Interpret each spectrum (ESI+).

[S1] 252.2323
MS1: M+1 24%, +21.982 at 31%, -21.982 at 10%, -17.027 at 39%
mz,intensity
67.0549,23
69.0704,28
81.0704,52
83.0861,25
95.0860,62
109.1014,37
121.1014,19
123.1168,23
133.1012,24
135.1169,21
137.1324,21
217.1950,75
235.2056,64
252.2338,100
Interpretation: C16H30NO+; most likely C16H29NO as [M+H]+. No structure assigned. It comes off at 1.5 min.
Peak formulas, by exact mass: 252.2338 = C16H30NO+ (precursor); 235.2056 = C16H27O+ loss of NH3; 217.1950 = C16H25+ loss of H2O + NH3; 137.1324 = C10H17+ loss of C6H13NO; 135.1169 = C10H15+ loss of C6H15NO; 133.1012 = C10H13+ loss of C6H17NO; 123.1168 = C9H15+ loss of C7H15NO; 121.1014 = C9H13+ loss of C7H17NO; 109.1014 = C8H13+ loss of C8H17NO; 95.0860 = C7H11+ loss of C9H19NO; 83.0861 = C6H11+ loss of C10H19NO; 81.0704 = C6H9+ loss of C10H21NO; 69.0704 = C5H9+ loss of C11H21NO; 67.0549 = C5H7+ loss of C11H23NO

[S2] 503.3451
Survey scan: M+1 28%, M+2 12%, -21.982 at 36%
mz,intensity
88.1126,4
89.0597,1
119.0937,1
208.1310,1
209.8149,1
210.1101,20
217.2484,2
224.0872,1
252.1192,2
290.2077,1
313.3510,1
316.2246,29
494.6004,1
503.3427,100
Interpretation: Low-mass fragments fit 88.1126 C5H14N+. It comes off at 1.5 min.

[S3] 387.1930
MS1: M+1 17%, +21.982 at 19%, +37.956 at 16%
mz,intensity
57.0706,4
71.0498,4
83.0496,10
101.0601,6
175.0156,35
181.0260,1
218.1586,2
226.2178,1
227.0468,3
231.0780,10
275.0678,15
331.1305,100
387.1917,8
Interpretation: Tentative composition C21H27N2O5+. It comes off at 1.5 min.
Peak formulas, by exact mass: 387.1917 = C21H27N2O5+ (precursor); 331.1305 = C17H19N2O5+ loss of C4H8; 275.0678 = C13H11N2O5+ loss of C8H16; 231.0780 = C12H11N2O3+ loss of C9H16O2; 101.0601 = C5H9O2+; 83.0496 = C5H7O+; 71.0498 = C4H7O+

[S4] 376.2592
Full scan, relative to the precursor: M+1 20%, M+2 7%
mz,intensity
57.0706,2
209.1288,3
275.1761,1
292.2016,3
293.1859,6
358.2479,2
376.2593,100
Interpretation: [M+H]+ of C21H33N3O3; best candidate, uncertain: CC(C)(C)C(=O)Nc1cc(NC(=O)C(C)(C)C)cc(NC(=O)C(C)(C)C)c1. It comes off at 1.5 min.
Peak formulas, by exact mass: 376.2593 = C21H34N3O3+ (precursor); 293.1859 = C16H25N2O3+ loss of C5H9N; 275.1761 = C16H23N2O2+ loss of C5H11NO; 209.1288 = C11H17N2O2+ loss of C10H17NO; 57.0706 = C4H9+
Possible structures for C21H33N3O3 [M+H]+ (probability): CC(C)(C)C(=O)Nc1cc(NC(=O)C(C)(C)C)cc(NC(=O)C(C)(C)C)c1: 61%; N-[3,5-bis(2-methylbutanoylamino)phenyl]-2-methylbutanamide, CCC(C)C(=O)Nc1cc(NC(=O)C(C)CC)cc(NC(=O)C(C)CC)c1: 6%; CC(C)(C)C(=O)Nc1cccc(NC(=O)C(C)(C)C)c1NC(=O)C(C)(C)C: 4%; other: 29%

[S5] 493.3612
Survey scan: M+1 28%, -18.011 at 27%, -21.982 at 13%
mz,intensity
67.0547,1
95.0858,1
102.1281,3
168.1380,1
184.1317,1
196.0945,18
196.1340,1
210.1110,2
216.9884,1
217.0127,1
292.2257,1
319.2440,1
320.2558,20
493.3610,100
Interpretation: Low-mass fragments fit 102.1281 C6H16N+. Formula candidates: C26H50N2NaO5+ (72% of fragment height). It comes off at 1.5 min.

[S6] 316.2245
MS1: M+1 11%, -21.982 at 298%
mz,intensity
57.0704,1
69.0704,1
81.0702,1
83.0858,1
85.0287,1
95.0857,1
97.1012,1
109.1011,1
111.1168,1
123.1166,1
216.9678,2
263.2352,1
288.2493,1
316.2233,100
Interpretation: Low-mass fragments fit 111.1168 C8H15+, 109.1011 C8H13+, 97.1012 C7H13+, 95.0857 C7H11+, 85.0287 C4H5O2+, 83.0858 C6H11+, 81.0702 C6H9+, 69.0704 C5H9+, 57.0704 C4H9+. It comes off at 1.6 min.

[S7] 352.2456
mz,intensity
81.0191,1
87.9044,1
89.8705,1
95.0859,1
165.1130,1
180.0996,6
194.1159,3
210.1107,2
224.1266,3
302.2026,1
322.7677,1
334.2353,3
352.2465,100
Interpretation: Tentative composition C18H35NNaO4+. Another ion of the same compound would help confirm this. The spectrum may be mixed. It comes off at 1.6 min.
Peak formulas, by exact mass: 352.2465 = C18H35NNaO4+ (precursor); 334.2353 = C18H33NNaO3+ loss of H2O; 224.1266 = C10H19NNaO3+ loss of C8H16O; 210.1107 = C9H17NNaO3+ loss of C9H18O; 194.1159 = C9H17NNaO2+ loss of C9H18O2; 180.0996 = C8H15NNaO2+ loss of C10H20O2; 165.1130 = C7H17O4+ loss of C11H18NNa; 95.0859 = C7H11+; 81.0191 = CH5O4+

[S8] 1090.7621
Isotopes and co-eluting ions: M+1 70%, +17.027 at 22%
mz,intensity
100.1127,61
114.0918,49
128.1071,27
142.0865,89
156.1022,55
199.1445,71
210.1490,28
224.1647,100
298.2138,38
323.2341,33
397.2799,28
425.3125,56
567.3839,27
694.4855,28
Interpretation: C55H100N11O11+; most likely C55H99N11O11 as [M+H]+. No structure assigned. It comes off at 1.6 min.
Peak formulas, by exact mass: 323.2341 = C18H31N2O3+; 298.2138 = C15H28N3O3+; 224.1647 = C13H22NO2+; 210.1490 = C12H20NO2+; 199.1445 = C10H19N2O2+; 156.1022 = C8H14NO2+; 142.0865 = C7H12NO2+; 128.1071 = C7H14NO+; 114.0918 = C6H12NO+; 100.1127 = C6H14N+
Possible structures for C55H99N11O11 [M+H]+ (probability): CCC1NC(=O)CN(C)C(=O)C(C(C)C)N(C)C(=O)C(CC(C)C)N(C)C(=O)C(CC(C)C)N(C)C(=O)C(C)NC(=O)C(C)NC(=O)C(CC(C)C)N(C)C(=O)C(C(C)C)NC(=O)C(CC(C)C)N(C)C(=O)CN(C)C1=O: 17%; other: 83%

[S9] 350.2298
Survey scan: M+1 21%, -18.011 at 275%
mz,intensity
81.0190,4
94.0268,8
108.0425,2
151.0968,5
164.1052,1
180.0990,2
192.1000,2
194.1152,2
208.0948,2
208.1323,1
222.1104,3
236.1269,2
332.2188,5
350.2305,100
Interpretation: Tentative composition C18H33NNaO4+. Another ion of the same compound would help confirm this. It comes off at 1.6 min.
Peak formulas, by exact mass: 350.2305 = C18H33NNaO4+ (precursor); 236.1269 = C11H19NNaO3+ loss of C7H14O; 222.1104 = C10H17NNaO3+ loss of C8H16O; 208.1323 = C10H19NNaO2+ loss of C8H14O2; 208.0948 = C9H15NNaO3+ loss of C9H18O; 194.1152 = C9H17NNaO2+ loss of C9H16O2; 192.1000 = C9H15NNaO2+ loss of C9H18O2; 164.1052 = C8H15NNaO+ loss of C10H18O3; 151.0968 = C6H15O4+ loss of C12H18NNa; 108.0425 = C4H7NNaO+; 94.0268 = C3H5NNaO+; 81.0190 = CH5O4+

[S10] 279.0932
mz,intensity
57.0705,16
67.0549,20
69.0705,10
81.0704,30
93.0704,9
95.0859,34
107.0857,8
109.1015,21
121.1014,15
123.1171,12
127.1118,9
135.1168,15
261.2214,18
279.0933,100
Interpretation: Composition C18H16OP+; not identified further. The spectrum may be mixed. It comes off at 1.6 min.

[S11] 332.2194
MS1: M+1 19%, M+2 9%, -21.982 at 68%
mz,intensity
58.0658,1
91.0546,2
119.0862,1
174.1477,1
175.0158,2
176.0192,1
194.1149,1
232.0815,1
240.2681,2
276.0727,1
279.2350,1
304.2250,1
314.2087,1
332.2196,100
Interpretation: Composition C18H31NNaO3+; not identified further. Another ion of the same compound would help confirm this. It comes off at 1.6 min.

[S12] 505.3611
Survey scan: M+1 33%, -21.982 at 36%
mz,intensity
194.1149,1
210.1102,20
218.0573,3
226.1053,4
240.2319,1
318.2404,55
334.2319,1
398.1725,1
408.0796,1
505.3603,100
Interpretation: Tentative composition C27H50N2NaO5+. It comes off at 1.7 min.
Peak formulas, by exact mass: 505.3603 = C27H50N2NaO5+ (precursor); 318.2404 = C18H33NNaO2+ loss of C9H17NO3; 226.1053 = C9H17NNaO4+; 210.1102 = C9H17NNaO3+

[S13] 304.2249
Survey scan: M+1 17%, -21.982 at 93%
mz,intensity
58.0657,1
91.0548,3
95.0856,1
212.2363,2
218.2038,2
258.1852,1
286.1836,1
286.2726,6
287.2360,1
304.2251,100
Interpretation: Composition C17H31NNaO2+; not identified further. Another ion of the same compound would help confirm this. It comes off at 1.7 min.

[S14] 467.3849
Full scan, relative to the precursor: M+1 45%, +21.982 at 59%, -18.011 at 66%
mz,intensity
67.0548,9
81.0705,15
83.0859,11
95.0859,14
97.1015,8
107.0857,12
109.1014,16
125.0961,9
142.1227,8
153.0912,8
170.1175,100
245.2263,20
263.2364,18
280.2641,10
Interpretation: Tentative composition C27H51N2O4+. Another ion of the same compound would help confirm this. It comes off at 1.7 min.
Peak formulas, by exact mass: 280.2641 = C18H34NO+ loss of C9H17NO3; 245.2263 = C18H29+; 170.1175 = C9H16NO2+; 153.0912 = C9H13O2+; 142.1227 = C8H16NO+; 125.0961 = C8H13O+; 109.1014 = C8H13+; 107.0857 = C8H11+; 97.1015 = C7H13+; 95.0859 = C7H11+; 83.0859 = C6H11+; 81.0705 = C6H9+; 67.0548 = C5H7+

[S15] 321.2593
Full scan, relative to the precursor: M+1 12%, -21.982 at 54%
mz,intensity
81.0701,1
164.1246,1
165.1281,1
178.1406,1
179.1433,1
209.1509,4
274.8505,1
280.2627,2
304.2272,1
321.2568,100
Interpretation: Low-mass fragments fit 81.0701 C6H9+. It comes off at 1.7 min.

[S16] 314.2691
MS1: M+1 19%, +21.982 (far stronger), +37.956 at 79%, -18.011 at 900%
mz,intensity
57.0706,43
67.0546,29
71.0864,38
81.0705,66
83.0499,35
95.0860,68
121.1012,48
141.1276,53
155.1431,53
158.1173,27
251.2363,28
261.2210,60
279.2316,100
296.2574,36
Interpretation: Composition C18H36NO3+; not identified further. It comes off at 1.8 min.
Peak formulas, by exact mass: 158.1173 = C8H16NO2+ loss of C10H20O; 155.1431 = C10H19O+ loss of C8H17NO2; 141.1276 = C9H17O+ loss of C9H19NO2; 121.1012 = C9H13+ loss of C9H23NO3; 95.0860 = C7H11+; 83.0499 = C5H7O+; 81.0705 = C6H9+; 71.0864 = C5H11+; 67.0546 = C5H7+; 57.0706 = C4H9+

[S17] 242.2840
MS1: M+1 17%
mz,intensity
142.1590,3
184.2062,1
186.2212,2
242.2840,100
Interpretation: Likely Tetrabutylammonium, CCCC[N+](CCCC)(CCCC)CCCC or a close isomer (C16H36N, [M]+). Class: Organonitrogen compounds. It comes off at 1.8 min.
Peak formulas, by exact mass: 242.2840 = C16H36N+ (precursor); 184.2062 = C12H26N+ loss of C4H10; 142.1590 = C9H20N+ loss of C7H16
Possible structures for C16H36N [M]+ (probability): Tetrabutylammonium, CCCC[N+](CCCC)(CCCC)CCCC: 48%; other: 52%

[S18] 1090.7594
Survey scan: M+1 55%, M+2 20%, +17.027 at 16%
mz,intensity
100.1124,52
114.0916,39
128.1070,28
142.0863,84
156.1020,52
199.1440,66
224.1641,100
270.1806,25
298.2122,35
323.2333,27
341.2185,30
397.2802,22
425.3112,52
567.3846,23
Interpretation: C55H100N11O11+; most likely C55H99N11O11 as [M+H]+. No structure assigned. It comes off at 1.8 min.
Peak formulas, by exact mass: 323.2333 = C18H31N2O3+; 298.2122 = C13H26N6O2+•; 224.1641 = C11H20N4O+•; 199.1440 = C10H19N2O2+; 156.1020 = C8H14NO2+; 142.0863 = C7H12NO2+; 128.1070 = C7H14NO+; 114.0916 = C6H12NO+; 100.1124 = C6H14N+
Possible structures for C55H99N11O11 [M+H]+ (probability): CCC1NC(=O)CN(C)C(=O)C(C(C)C)N(C)C(=O)C(CC(C)C)N(C)C(=O)C(CC(C)C)N(C)C(=O)C(C)NC(=O)C(C)NC(=O)C(CC(C)C)N(C)C(=O)C(C(C)C)NC(=O)C(CC(C)C)N(C)C(=O)CN(C)C1=O: 17%; other: 83%

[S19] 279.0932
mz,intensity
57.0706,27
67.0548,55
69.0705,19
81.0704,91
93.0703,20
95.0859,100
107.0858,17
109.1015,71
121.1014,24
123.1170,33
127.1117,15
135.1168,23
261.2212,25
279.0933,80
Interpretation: Composition C18H16OP+; not identified further. The spectrum may be mixed. It comes off at 1.8 min.

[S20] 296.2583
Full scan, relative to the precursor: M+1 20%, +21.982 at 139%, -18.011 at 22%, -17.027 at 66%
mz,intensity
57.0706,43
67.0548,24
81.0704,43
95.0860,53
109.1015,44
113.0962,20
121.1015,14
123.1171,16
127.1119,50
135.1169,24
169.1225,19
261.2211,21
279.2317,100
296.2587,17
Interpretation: Composition C18H34NO2+; not identified further. It comes off at 1.8 min.
Peak formulas, by exact mass: 296.2587 = C18H34NO2+ (precursor); 169.1225 = C10H17O2+ loss of C8H17N; 135.1169 = C10H15+ loss of C8H19NO2; 127.1119 = C8H15O+ loss of C10H19NO; 123.1171 = C9H15+ loss of C9H19NO2; 121.1015 = C9H13+ loss of C9H21NO2; 113.0962 = C7H13O+ loss of C11H21NO; 109.1015 = C8H13+ loss of C10H21NO2; 95.0860 = C7H11+; 81.0704 = C6H9+; 67.0548 = C5H7+; 57.0706 = C4H9+

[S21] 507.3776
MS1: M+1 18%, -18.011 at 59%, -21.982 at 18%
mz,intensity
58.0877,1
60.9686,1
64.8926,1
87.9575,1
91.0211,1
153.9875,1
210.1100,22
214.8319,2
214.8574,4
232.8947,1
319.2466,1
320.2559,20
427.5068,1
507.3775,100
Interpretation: Tentative composition C27H52N2NaO5+. Another ion of the same compound would help confirm this. It comes off at 1.9 min.
Peak formulas, by exact mass: 507.3775 = C27H52N2NaO5+ (precursor); 210.1100 = C9H17NNaO3+

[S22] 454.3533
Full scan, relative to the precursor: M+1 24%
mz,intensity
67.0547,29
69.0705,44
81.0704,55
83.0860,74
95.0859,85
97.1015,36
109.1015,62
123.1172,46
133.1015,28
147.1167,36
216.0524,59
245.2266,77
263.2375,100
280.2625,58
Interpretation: C26H48NO5+; most likely C26H47NO5 as [M+H]+. No structure assigned. Class: Fatty Acyls. It comes off at 1.9 min.
Peak formulas, by exact mass: 263.2375 = C18H31O+ loss of C8H17NO4; 245.2266 = C18H29+; 147.1167 = C11H15+; 133.1015 = C10H13+; 123.1172 = C9H15+; 109.1015 = C8H13+; 97.1015 = C7H13+; 95.0859 = C7H11+; 83.0860 = C6H11+; 81.0704 = C6H9+; 69.0705 = C5H9+; 67.0547 = C5H7+

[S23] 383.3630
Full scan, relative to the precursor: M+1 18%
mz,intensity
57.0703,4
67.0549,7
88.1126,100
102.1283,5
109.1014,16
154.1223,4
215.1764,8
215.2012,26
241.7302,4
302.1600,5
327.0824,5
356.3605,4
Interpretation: Tentative composition C23H47N2O2+. A better scan would help confirm this. It comes off at 1.9 min.
Peak formulas, by exact mass: 215.2012 = C13H27O2+ loss of C10H20N2; 215.1764 = C11H23N2O2+ loss of C12H24; 154.1223 = C9H16NO+; 109.1014 = C8H13+; 102.1283 = C6H16N+; 88.1126 = C5H14N+; 67.0549 = C5H7+; 57.0703 = C4H9+

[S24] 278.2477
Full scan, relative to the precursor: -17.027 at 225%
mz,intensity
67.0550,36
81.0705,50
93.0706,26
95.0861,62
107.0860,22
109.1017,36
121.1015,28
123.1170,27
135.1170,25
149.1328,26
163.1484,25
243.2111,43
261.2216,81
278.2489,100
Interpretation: Probably FA 18:3 amide, C18H31NO, as [M+H]+. It comes off at 1.9 min.
Peak formulas, by exact mass: 278.2489 = C18H32NO+ (precursor); 261.2216 = C18H29O+ loss of NH3; 243.2111 = C18H27+ loss of H2O + NH3; 163.1484 = C12H19+ loss of C6H13NO; 149.1328 = C11H17+ loss of C7H15NO; 135.1170 = C10H15+ loss of C8H17NO; 123.1170 = C9H15+ loss of C9H17NO; 121.1015 = C9H13+ loss of C9H19NO; 109.1017 = C8H13+ loss of C10H19NO; 107.0860 = C8H11+ loss of C10H21NO; 95.0861 = C7H11+ loss of C11H21NO; 93.0706 = C7H9+ loss of C11H23NO; 81.0705 = C6H9+ loss of C12H23NO; 67.0550 = C5H7+

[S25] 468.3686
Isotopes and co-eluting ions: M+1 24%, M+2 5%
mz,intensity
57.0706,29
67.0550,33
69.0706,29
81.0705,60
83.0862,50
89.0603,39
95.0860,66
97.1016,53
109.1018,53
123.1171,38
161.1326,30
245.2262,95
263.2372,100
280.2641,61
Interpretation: Tentative composition C27H50NO5+. It comes off at 1.9 min.
Peak formulas, by exact mass: 280.2641 = C18H34NO+ loss of C9H16O4; 263.2372 = C18H31O+; 161.1326 = C12H17+; 123.1171 = C9H15+; 109.1018 = C8H13+; 97.1016 = C7H13+; 95.0860 = C7H11+; 83.0862 = C6H11+; 81.0705 = C6H9+; 69.0706 = C5H9+; 67.0550 = C5H7+; 57.0706 = C4H9+

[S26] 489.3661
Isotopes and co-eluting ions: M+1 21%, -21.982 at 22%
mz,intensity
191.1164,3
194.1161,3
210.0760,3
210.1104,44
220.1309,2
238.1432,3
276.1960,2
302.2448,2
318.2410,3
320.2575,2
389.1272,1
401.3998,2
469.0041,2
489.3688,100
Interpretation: Formula candidates: C24H49N4O6+ (73% of fragment height). It comes off at 1.9 min.

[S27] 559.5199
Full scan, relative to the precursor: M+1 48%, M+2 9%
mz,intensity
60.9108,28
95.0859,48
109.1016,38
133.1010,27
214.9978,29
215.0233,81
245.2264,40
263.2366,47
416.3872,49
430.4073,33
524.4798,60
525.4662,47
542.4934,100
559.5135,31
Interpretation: Tentative composition C36H67N2O2+. It comes off at 2.0 min.
Peak formulas, by exact mass: 542.4934 = C36H64NO2+ loss of NH3; 430.4073 = C29H52NO+ loss of C7H15NO; 245.2264 = C18H29+; 133.1010 = C10H13+; 109.1016 = C8H13+; 95.0859 = C7H11+

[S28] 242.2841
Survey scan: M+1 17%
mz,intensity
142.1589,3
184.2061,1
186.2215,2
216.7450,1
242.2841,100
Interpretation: Likely Tetrabutylammonium, CCCC[N+](CCCC)(CCCC)CCCC or a close isomer (C16H36N, [M]+). Class: Organonitrogen compounds. It comes off at 2.0 min.
Peak formulas, by exact mass: 242.2841 = C16H36N+ (precursor); 186.2215 = C12H28N+ loss of C4H8; 184.2061 = C12H26N+ loss of C4H10; 142.1589 = C9H20N+ loss of C7H16
Possible structures for C16H36N [M]+ (probability): Tetrabutylammonium, CCCC[N+](CCCC)(CCCC)CCCC: 48%; other: 52%

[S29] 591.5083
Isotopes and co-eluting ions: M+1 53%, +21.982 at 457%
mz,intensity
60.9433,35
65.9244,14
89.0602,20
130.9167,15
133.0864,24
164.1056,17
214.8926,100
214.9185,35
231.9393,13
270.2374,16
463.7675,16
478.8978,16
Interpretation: Reads as inorganic or metal-containing ion. It comes off at 2.0 min.

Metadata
Organism or sample type: Mus musculus
Mass spectrometer: Thermo Q Exactive HF-X Orbitrap
Extract: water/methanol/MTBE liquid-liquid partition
Genotype: wild type
Strain: C57BL/6J
Method: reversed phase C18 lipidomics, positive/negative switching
Material: liver
This injection: chromatography: Reversed phase; Acquity BEH C18 (100 x 2.1mm, 1.7um)
Project: p53 K316P mutation results in increased liver triglyceride levels and increased rates of de novo lipogenesis.
